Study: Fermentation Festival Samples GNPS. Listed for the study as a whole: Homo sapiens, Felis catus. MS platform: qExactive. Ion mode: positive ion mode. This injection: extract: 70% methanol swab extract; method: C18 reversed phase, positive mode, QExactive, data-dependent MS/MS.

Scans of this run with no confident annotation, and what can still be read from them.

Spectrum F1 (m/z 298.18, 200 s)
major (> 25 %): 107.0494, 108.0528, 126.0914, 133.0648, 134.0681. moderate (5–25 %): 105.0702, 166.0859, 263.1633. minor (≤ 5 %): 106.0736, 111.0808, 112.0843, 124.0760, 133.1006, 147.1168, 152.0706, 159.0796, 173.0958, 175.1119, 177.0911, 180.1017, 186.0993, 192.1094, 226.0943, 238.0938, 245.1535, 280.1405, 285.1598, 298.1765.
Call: By mass alone: 126.0914 C7H12NO+, 107.0494 C7H7O+, 105.0702 C8H9+.

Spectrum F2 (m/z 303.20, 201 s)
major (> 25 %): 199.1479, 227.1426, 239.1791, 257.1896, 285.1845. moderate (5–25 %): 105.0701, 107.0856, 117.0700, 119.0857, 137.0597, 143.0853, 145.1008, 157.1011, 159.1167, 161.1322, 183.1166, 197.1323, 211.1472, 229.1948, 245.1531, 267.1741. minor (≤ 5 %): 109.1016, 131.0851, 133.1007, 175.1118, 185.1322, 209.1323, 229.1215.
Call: No confident match or formula.

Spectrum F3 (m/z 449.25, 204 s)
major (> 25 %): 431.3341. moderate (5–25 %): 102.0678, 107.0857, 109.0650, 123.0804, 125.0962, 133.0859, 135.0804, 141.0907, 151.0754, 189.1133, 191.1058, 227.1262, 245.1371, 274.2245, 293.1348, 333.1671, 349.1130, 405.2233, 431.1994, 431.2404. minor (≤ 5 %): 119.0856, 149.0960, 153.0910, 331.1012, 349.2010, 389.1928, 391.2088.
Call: By mass alone: 151.0754 C9H11O2+, 133.0859 C6H13O3+, 123.0804 C8H11O+.

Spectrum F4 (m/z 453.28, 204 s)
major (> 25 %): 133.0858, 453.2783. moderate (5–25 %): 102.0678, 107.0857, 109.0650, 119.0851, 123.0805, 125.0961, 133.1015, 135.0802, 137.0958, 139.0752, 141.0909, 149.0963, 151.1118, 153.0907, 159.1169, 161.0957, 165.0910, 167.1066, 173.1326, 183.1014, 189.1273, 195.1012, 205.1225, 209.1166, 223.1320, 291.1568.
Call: By mass alone: 133.0858 C6H13O3+, 125.0961 C8H13O+, 107.0857 C8H11+.

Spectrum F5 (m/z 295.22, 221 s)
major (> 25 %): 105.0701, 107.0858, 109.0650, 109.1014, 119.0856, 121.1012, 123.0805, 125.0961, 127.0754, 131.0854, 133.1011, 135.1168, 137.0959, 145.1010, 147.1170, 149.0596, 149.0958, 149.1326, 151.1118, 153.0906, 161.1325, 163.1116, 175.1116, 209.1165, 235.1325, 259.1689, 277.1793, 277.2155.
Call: By mass alone: 133.1011 C10H13+, 109.1014 C8H13+, 107.0858 C8H11+.

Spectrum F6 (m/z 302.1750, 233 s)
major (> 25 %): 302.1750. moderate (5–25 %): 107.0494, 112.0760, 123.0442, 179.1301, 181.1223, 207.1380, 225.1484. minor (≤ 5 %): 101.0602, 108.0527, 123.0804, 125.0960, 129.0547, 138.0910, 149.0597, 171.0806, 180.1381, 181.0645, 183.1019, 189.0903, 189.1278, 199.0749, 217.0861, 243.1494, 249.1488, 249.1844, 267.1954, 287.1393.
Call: By mass alone: 123.0442 C7H7O2+, 112.0760 C6H10NO+, 107.0494 C7H7O+.

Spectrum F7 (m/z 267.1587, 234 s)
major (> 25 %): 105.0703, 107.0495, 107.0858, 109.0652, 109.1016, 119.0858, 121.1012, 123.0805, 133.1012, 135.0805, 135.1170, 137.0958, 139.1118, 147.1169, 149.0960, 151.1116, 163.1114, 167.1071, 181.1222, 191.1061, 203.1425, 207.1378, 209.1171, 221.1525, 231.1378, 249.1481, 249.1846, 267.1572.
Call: By mass alone: 123.0805 C8H11O+, 107.0858 C8H11+, 107.0495 C7H7O+.

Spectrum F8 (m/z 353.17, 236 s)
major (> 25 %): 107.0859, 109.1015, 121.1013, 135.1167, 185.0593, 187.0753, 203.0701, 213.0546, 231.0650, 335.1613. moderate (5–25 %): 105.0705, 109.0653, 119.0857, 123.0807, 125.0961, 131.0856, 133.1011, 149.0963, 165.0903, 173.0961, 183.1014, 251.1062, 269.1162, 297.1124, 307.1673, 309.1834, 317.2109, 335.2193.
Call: By mass alone: 135.1167 C10H15+, 109.1015 C8H13+, 107.0859 C8H11+.
